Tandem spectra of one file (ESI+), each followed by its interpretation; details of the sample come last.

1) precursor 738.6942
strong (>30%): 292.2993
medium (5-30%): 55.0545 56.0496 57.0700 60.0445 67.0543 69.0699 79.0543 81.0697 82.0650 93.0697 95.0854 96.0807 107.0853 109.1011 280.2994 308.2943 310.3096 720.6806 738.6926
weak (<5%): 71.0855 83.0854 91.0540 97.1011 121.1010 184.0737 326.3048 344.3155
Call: Tentative composition C46H92NO5+. (p = 0.71). RT 5.1 min.
Peak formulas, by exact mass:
- 738.6926 = precursor
- 310.3096 = C20H40NO+
- 308.2943 = C20H38NO+
- 292.2993 = C20H38N+
- 280.2994 = C19H38N+
- 121.1010 = C9H13+
- 109.1011 = C8H13+
- 107.0853 = C8H11+
- 97.1011 = C7H13+
- 96.0807 = C6H10N+
- 95.0854 = C7H11+
- 93.0697 = C7H9+
- 83.0854 = C6H11+
- 82.0650 = C5H8N+
- 81.0697 = C6H9+
- 79.0543 = C6H7+
- 71.0855 = C5H11+
- 69.0699 = C5H9+
- 67.0543 = C5H7+
- 60.0445 = C2H6NO+
- 57.0700 = C4H9+
- 56.0496 = C3H6N+
- 55.0545 = C4H7+

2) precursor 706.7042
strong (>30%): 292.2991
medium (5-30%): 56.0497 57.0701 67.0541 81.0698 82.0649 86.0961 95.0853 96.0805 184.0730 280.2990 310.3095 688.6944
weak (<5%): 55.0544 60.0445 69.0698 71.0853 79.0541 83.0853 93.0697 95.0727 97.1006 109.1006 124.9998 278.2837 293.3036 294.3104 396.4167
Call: Tentatively the lipid Cer 46:1;O2 (C46H91NO3, [M+H]+). (p = 0.61). RT 5.3 min.
Peak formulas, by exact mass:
- 688.6944 = C46H90NO2+ (H2O lost)
- 310.3095 = C20H40NO+
- 292.2991 = C20H38N+
- 280.2990 = C19H38N+
- 96.0805 = C6H10N+
- 95.0853 = C7H11+
- 86.0961 = C5H12N+
- 83.0853 = C6H11+
- 82.0649 = C5H8N+
- 81.0698 = C6H9+
- 79.0541 = C6H7+
- 69.0698 = C5H9+
- 67.0541 = C5H7+
- 57.0701 = C4H9+
- 56.0497 = C3H6N+
- 55.0544 = C4H7+

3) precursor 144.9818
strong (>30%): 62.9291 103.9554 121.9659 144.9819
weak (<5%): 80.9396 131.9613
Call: Likely inorganic or metal-containing ion. (p = 0.80). RT 5.0 min.

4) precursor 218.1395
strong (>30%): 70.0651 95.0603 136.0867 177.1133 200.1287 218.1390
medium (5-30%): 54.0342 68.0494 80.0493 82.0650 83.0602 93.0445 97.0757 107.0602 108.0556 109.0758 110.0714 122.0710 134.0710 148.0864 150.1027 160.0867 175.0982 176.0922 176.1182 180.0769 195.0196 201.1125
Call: The ion is C11H16N5+. A better scan would help confirm this. (p = 0.93). RT 4.9 min.
Peak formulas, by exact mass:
- 218.1390 = precursor
- 201.1125 = C11H13N4+ (NH3 lost)
- 176.1182 = C10H14N3+ (CH2N2 lost)
- 176.0922 = C8H10N5+ (C3H6 lost)
- 175.0982 = C9H11N4+ (C2H5N lost)
- 160.0867 = C9H10N3+ (C2H6N2 lost)
- 150.1027 = C8H12N3+ (C3H4N2 lost)
- 148.0864 = C8H10N3+ (C3H6N2 lost)
- 136.0867 = C7H10N3+ (C4H6N2 lost)
- 134.0710 = C7H8N3+ (C4H8N2 lost)
- 122.0710 = C6H8N3+ (C5H8N2 lost)
- 110.0714 = C5H8N3+
- 109.0758 = C6H9N2+
- 108.0556 = C5H6N3+
- 107.0602 = C6H7N2+
- 97.0757 = C5H9N2+
- 95.0603 = C5H7N2+
- 93.0445 = C5H5N2+
- 83.0602 = C4H7N2+
- 82.0650 = C5H8N+
- 80.0493 = C5H6N+
- 70.0651 = C4H8N+
- 68.0494 = C4H6N+
- 54.0342 = C3H4N+

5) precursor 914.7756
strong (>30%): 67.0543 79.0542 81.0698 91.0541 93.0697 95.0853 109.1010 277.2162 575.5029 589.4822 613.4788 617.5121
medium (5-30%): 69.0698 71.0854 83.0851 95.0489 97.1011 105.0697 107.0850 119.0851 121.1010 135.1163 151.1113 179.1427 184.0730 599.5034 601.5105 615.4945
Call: Tentative composition C57H104NO7+. (p = 0.58). RT 4.8 min.
Peak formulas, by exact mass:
- 617.5121 = C39H69O5+
- 599.5034 = C39H67O4+
- 589.4822 = C37H65O5+
- 575.5029 = C37H67O4+
- 277.2162 = C18H29O2+
- 184.0730 = C9H12O4+•
- 179.1427 = C12H19O+
- 151.1113 = C10H15O+
- 135.1163 = C10H15+
- 121.1010 = C9H13+
- 119.0851 = C9H11+
- 109.1010 = C8H13+
- 107.0850 = C8H11+
- 105.0697 = C8H9+
- 97.1011 = C7H13+
- 95.0853 = C7H11+
- 95.0489 = C6H7O+
- 93.0697 = C7H9+
- 91.0541 = C7H7+
- 83.0851 = C6H11+
- 81.0698 = C6H9+
- 79.0542 = C6H7+
- 71.0854 = C5H11+
- 69.0698 = C5H9+
- 67.0543 = C5H7+

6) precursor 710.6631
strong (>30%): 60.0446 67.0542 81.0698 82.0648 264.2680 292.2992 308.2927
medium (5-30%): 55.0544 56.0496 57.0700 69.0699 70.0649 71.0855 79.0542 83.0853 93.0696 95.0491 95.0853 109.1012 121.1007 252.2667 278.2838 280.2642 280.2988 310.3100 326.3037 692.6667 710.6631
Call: Tentatively the lipid Cer 44:1;O4 (C44H87NO5, [M+H]+). (p = 0.70). RT 5.2 min.
Peak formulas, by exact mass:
- 710.6631 = precursor
- 326.3037 = C20H40NO2+
- 310.3100 = C20H40NO+
- 292.2992 = C20H38N+
- 280.2988 = C19H38N+
- 278.2838 = C19H36N+
- 264.2680 = C18H34N+
- 121.1007 = C9H13+
- 109.1012 = C8H13+
- 95.0853 = C7H11+
- 95.0491 = C6H7O+
- 93.0696 = C7H9+
- 83.0853 = C6H11+
- 82.0648 = C5H8N+
- 81.0698 = C6H9+
- 79.0542 = C6H7+
- 71.0855 = C5H11+
- 70.0649 = C4H8N+
- 69.0699 = C5H9+
- 67.0542 = C5H7+
- 60.0446 = C2H6NO+
- 57.0700 = C4H9+
- 56.0496 = C3H6N+
- 55.0544 = C4H7+

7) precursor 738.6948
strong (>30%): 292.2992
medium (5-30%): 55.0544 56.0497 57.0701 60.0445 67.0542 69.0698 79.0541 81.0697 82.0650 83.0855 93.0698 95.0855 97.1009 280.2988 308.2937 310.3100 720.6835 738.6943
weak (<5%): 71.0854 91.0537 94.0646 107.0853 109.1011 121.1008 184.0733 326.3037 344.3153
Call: Tentatively the lipid Cer 46:1;O4 (C46H91NO5, [M+H]+). (p = 0.62). RT 5.2 min.
Peak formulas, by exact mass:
- 738.6943 = precursor
- 720.6835 = C46H90NO4+ (H2O lost)
- 344.3153 = C20H42NO3+
- 326.3037 = C20H40NO2+
- 310.3100 = C20H40NO+
- 308.2937 = C20H38NO+
- 292.2992 = C20H38N+
- 280.2988 = C19H38N+
- 109.1011 = C8H13+
- 107.0853 = C8H11+
- 97.1009 = C7H13+
- 95.0855 = C7H11+
- 93.0698 = C7H9+
- 83.0855 = C6H11+
- 82.0650 = C5H8N+
- 81.0697 = C6H9+
- 79.0541 = C6H7+
- 71.0854 = C5H11+
- 69.0698 = C5H9+
- 67.0542 = C5H7+
- 60.0445 = C2H6NO+
- 57.0701 = C4H9+
- 56.0497 = C3H6N+
- 55.0544 = C4H7+

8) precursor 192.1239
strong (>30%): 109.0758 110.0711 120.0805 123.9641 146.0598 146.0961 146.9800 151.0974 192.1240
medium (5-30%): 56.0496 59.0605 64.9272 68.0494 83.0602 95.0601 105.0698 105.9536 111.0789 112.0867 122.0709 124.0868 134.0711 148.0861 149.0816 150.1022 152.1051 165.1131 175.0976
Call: Tentative composition C9H14N5+. (p = 0.57). RT 4.8 min.
Peak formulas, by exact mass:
- 192.1240 = precursor
- 175.0976 = C9H11N4+ (NH3 lost)
- 165.1131 = C8H13N4+ (HCN lost)
- 152.1051 = C7H12N4+•
- 151.0974 = C7H11N4+ (C2H3N lost)
- 150.1022 = C8H12N3+ (CH2N2 lost)
- 149.0816 = C7H9N4+ (C2H5N lost)
- 148.0861 = C8H10N3+ (CH4N2 lost)
- 134.0711 = C7H8N3+ (C2H6N2 lost)
- 124.0868 = C6H10N3+ (C3H4N2 lost)
- 122.0709 = C6H8N3+ (C3H6N2 lost)
- 112.0867 = C5H10N3+ (C4H4N2 lost)
- 110.0711 = C5H8N3+ (C4H6N2 lost)
- 109.0758 = C6H9N2+ (C3H5N3 lost)
- 95.0601 = C5H7N2+ (C4H7N3 lost)
- 83.0602 = C4H7N2+
- 68.0494 = C4H6N+
- 59.0605 = C2H7N2+
- 56.0496 = C3H6N+

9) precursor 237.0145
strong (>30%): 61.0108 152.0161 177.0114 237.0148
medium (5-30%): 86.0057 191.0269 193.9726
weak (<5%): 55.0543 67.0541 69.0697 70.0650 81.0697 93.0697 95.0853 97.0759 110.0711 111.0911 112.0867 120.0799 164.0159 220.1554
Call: Tentatively 2-(4,5-dihydro-1,3-thiazol-2-yl)-1,3-benzothiazol-6-ol, Oc1ccc2nc(C3=NCCS3)sc2c1 (C10H8N2OS2, [M+H]+). Class: Benzothiazoles. (p = 0.54). RT 4.9 min.
Possible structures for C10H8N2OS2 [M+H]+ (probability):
- 2-(4,5-dihydro-1,3-thiazol-2-yl)-1,3-benzothiazol-6-ol, Oc1ccc2nc(C3=NCCS3)sc2c1 (0.54)
- something else (0.46)
Peak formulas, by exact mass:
- 237.0148 = precursor
- 191.0269 = C9H7N2OS+ (CH2S lost)
- 177.0114 = C8H5N2OS+ (C2H4S lost)
- 152.0161 = C7H6NOS+ (C3H3NS lost)
- 86.0057 = C3H4NS+
- 61.0108 = C2H5S+

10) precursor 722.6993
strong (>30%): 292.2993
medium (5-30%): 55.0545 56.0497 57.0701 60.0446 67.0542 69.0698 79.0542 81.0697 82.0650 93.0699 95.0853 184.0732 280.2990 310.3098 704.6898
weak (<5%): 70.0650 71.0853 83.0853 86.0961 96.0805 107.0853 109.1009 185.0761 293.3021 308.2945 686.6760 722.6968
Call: Likely formula C46H91NO4 ([M+H]+, ion C46H92NO4+). (p = 0.89). RT 4.9 min.
Peak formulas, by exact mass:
- 722.6968 = precursor
- 704.6898 = C46H90NO3+ (H2O lost)
- 310.3098 = C20H40NO+
- 308.2945 = C20H38NO+
- 292.2993 = C20H38N+
- 280.2990 = C19H38N+
- 96.0805 = C6H10N+
- 95.0853 = C7H11+
- 93.0699 = C7H9+
- 82.0650 = C5H8N+
- 81.0697 = C6H9+
- 79.0542 = C6H7+
- 69.0698 = C5H9+
- 67.0542 = C5H7+
- 60.0446 = C2H6NO+
- 57.0701 = C4H9+
- 56.0497 = C3H6N+
- 55.0545 = C4H7+

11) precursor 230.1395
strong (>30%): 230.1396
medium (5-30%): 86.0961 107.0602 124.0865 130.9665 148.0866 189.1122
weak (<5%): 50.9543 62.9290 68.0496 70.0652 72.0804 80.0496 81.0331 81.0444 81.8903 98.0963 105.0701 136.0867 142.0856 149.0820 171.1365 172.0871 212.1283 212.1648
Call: Tentative composition C12H16N5+. A better scan would help confirm this. (p = 0.78). RT 4.8 min.
Peak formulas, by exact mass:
- 230.1396 = precursor
- 189.1122 = C10H13N4+ (C2H3N lost)
- 172.0871 = C10H10N3+ (C2H6N2 lost)
- 149.0820 = C7H9N4+ (C5H7N lost)
- 148.0866 = C8H10N3+ (C4H6N2 lost)
- 136.0867 = C7H10N3+ (C5H6N2 lost)
- 124.0865 = C6H10N3+
- 107.0602 = C6H7N2+
- 105.0701 = C8H9+
- 98.0963 = C6H12N+
- 86.0961 = C5H12N+
- 81.0444 = C4H5N2+
- 80.0496 = C5H6N+
- 72.0804 = C4H10N+
- 70.0652 = C4H8N+
- 68.0496 = C4H6N+

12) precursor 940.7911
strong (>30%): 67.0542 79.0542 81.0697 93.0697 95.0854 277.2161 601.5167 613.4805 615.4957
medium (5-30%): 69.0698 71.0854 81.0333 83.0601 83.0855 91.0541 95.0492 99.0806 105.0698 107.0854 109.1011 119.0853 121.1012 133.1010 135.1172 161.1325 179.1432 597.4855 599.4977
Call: Tentative composition C59H106NO7+. (p = 0.55). RT 4.9 min.
Peak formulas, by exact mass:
- 615.4957 = C39H67O5+
- 613.4805 = C39H65O5+
- 601.5167 = C39H69O4+
- 597.4855 = C39H65O4+
- 277.2161 = C18H29O2+
- 179.1432 = C12H19O+
- 161.1325 = C12H17+
- 135.1172 = C10H15+
- 133.1010 = C10H13+
- 121.1012 = C9H13+
- 119.0853 = C9H11+
- 109.1011 = C8H13+
- 107.0854 = C8H11+
- 105.0698 = C8H9+
- 99.0806 = C6H11O+
- 95.0854 = C7H11+
- 95.0492 = C6H7O+
- 93.0697 = C7H9+
- 91.0541 = C7H7+
- 83.0855 = C6H11+
- 81.0697 = C6H9+
- 81.0333 = C5H5O+
- 79.0542 = C6H7+
- 71.0854 = C5H11+
- 69.0698 = C5H9+
- 67.0542 = C5H7+

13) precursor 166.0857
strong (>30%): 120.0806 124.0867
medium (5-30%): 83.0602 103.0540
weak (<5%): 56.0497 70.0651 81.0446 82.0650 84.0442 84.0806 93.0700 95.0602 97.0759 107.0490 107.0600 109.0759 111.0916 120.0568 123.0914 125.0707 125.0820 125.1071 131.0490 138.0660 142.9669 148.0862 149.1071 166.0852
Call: [M+H]+ of C9H11NO2, probably Phenylalanine, NC(Cc1ccccc1)C(=O)O. Class: Carboxylic acids and derivatives. (p = 0.89). RT 4.8 min.
Possible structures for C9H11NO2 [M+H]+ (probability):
- Phenylalanine, NC(Cc1ccccc1)C(=O)O (0.89)
- something else (0.11)
Peak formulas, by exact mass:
- 166.0852 = precursor
- 120.0806 = C8H10N+ phenylalanine immonium
- 103.0540 = C8H7+ (CH5NO2 lost)

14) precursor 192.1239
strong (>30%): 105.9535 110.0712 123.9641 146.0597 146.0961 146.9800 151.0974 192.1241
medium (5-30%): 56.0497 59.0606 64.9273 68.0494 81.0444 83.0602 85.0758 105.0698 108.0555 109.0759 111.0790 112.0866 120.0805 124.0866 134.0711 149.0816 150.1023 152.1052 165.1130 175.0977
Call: Tentative composition C9H14N5+. (p = 0.57). RT 5.2 min.
Peak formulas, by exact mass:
- 192.1241 = precursor
- 175.0977 = C9H11N4+ (NH3 lost)
- 165.1130 = C8H13N4+ (HCN lost)
- 152.1052 = C7H12N4+•
- 151.0974 = C7H11N4+ (C2H3N lost)
- 150.1023 = C8H12N3+ (CH2N2 lost)
- 149.0816 = C7H9N4+ (C2H5N lost)
- 134.0711 = C7H8N3+ (C2H6N2 lost)
- 124.0866 = C6H10N3+ (C3H4N2 lost)
- 112.0866 = C5H10N3+ (C4H4N2 lost)
- 110.0712 = C5H8N3+ (C4H6N2 lost)
- 109.0759 = C6H9N2+ (C3H5N3 lost)
- 108.0555 = C5H6N3+ (C4H8N2 lost)
- 85.0758 = C4H9N2+
- 83.0602 = C4H7N2+
- 81.0444 = C4H5N2+
- 68.0494 = C4H6N+
- 59.0606 = C2H7N2+
- 56.0497 = C3H6N+

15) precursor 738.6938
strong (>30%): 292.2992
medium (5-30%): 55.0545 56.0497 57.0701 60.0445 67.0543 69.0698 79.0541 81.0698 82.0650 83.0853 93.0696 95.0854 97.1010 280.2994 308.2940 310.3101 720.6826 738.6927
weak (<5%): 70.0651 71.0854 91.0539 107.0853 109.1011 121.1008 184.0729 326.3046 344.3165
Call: Tentatively the lipid Cer 46:1;O4 (C46H91NO5, [M+H]+). (p = 0.52). RT 4.9 min.
Peak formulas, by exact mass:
- 738.6927 = precursor
- 720.6826 = C46H90NO4+ (H2O lost)
- 344.3165 = C20H42NO3+
- 310.3101 = C20H40NO+
- 308.2940 = C20H38NO+
- 292.2992 = C20H38N+
- 280.2994 = C19H38N+
- 109.1011 = C8H13+
- 107.0853 = C8H11+
- 97.1010 = C7H13+
- 95.0854 = C7H11+
- 93.0696 = C7H9+
- 83.0853 = C6H11+
- 82.0650 = C5H8N+
- 81.0698 = C6H9+
- 79.0541 = C6H7+
- 70.0651 = C4H8N+
- 69.0698 = C5H9+
- 67.0543 = C5H7+
- 60.0445 = C2H6NO+
- 57.0701 = C4H9+
- 56.0497 = C3H6N+
- 55.0545 = C4H7+

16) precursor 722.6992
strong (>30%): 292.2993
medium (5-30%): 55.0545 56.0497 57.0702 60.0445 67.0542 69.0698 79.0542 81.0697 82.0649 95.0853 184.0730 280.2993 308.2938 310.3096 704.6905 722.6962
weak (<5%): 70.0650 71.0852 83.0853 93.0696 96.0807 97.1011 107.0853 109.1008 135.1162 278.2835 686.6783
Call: Likely formula C46H91NO4 ([M+H]+, ion C46H92NO4+). (p = 0.89). RT 5.2 min.
Peak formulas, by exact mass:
- 722.6962 = precursor
- 704.6905 = C46H90NO3+ (H2O lost)
- 310.3096 = C20H40NO+
- 308.2938 = C20H38NO+
- 292.2993 = C20H38N+
- 280.2993 = C19H38N+
- 96.0807 = C6H10N+
- 95.0853 = C7H11+
- 93.0696 = C7H9+
- 83.0853 = C6H11+
- 82.0649 = C5H8N+
- 81.0697 = C6H9+
- 79.0542 = C6H7+
- 69.0698 = C5H9+
- 67.0542 = C5H7+
- 60.0445 = C2H6NO+
- 57.0702 = C4H9+
- 56.0497 = C3H6N+
- 55.0545 = C4H7+

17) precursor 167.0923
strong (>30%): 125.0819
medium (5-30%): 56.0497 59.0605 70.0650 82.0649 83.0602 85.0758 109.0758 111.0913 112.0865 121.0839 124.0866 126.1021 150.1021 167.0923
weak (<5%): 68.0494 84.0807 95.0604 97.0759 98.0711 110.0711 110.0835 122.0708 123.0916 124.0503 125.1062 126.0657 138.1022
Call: Likely formula C7H10N4O ([M+H]+, ion C7H11N4O+). Class: Organonitrogen compounds. (p = 0.89). RT 5.3 min.
Possible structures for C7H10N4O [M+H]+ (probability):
- CC(=O)Nc1nc(C)nc(C)n1 (in silico) (0.09)
- CC(=O)Nc1nnc(C)c(C)n1 (in silico) (0.05)
- N-(4-amino-2-methylpyrimidin-5-yl)acetamide, CC(=O)Nc1cnc(C)nc1N (0.04)
- something else (0.82)
Peak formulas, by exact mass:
- 167.0923 = precursor
- 125.0819 = C5H9N4+ (C2H2O lost)
- 124.0866 = C6H10N3+ (HNCO lost)
- 112.0865 = C5H10N3+ (C2HNO lost)
- 111.0913 = C6H11N2+ (CN2O lost)
- 109.0758 = C6H9N2+ (CH2N2O lost)
- 98.0711 = C4H8N3+ (C3H3NO lost)
- 97.0759 = C5H9N2+ (C2H2N2O lost)
- 85.0758 = C4H9N2+ (C3H2N2O lost)
- 84.0807 = C5H10N+ (C2HN3O lost)
- 83.0602 = C4H7N2+ (C3H4N2O lost)
- 82.0649 = C5H8N+ (C2H3N3O lost)
- 70.0650 = C4H8N+ (C3H3N3O lost)
- 68.0494 = C4H6N+ (C3H5N3O lost)
- 59.0605 = C2H7N2+
- 56.0497 = C3H6N+

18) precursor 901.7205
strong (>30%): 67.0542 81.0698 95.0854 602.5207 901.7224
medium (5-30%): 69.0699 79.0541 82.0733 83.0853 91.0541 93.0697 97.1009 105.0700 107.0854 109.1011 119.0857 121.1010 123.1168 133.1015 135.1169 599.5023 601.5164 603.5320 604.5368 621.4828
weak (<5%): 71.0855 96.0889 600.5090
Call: Tentative composition C57H98NaO6+. RT 5.1 min.
Peak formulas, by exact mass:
- 901.7224 = precursor
- 621.4828 = C39H66NaO4+
- 599.5023 = C39H67O4+
- 135.1169 = C10H15+
- 133.1015 = C10H13+
- 123.1168 = C9H15+
- 121.1010 = C9H13+
- 119.0857 = C9H11+
- 109.1011 = C8H13+
- 107.0854 = C8H11+
- 105.0700 = C8H9+
- 97.1009 = C7H13+
- 95.0854 = C7H11+
- 93.0697 = C7H9+
- 91.0541 = C7H7+
- 83.0853 = C6H11+
- 81.0698 = C6H9+
- 79.0541 = C6H7+
- 69.0699 = C5H9+
- 67.0542 = C5H7+

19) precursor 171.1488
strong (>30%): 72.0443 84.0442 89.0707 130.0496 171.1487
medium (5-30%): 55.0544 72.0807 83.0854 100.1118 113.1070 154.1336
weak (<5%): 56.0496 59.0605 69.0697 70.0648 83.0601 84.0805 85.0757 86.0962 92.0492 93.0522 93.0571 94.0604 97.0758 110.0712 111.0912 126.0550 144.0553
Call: Likely formula C9H18N2O ([M+H]+, ion C9H19N2O+). (p = 0.80). RT 5.2 min.
Peak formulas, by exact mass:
- 171.1487 = precursor
- 113.1070 = C6H13N2+ (C3H6O lost)
- 111.0912 = C6H11N2+ (C3H8O lost)
- 100.1118 = C6H14N+ (C3H5NO lost)
- 89.0707 = C3H9N2O+ (C6H10 lost)
- 84.0442 = C4H6NO+ (C5H13N lost)
- 83.0854 = C6H11+ (C3H8N2O lost)
- 72.0807 = C4H10N+ (C5H9NO lost)
- 72.0443 = C3H6NO+ (C6H13N lost)
- 55.0544 = C4H7+

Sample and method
Species: Mus musculus
MS platform: Q Exactive
Preparation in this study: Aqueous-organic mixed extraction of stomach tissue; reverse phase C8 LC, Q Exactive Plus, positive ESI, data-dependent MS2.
Sample metadata: stomach position: right; method: C8 reverse phase, positive ESI, Q Exactive Plus, ddMS2; health: Chagas disease (infected); material: stomach tissue; time: 89 days
Project: Mice GIMap Stomach Positive
Accession: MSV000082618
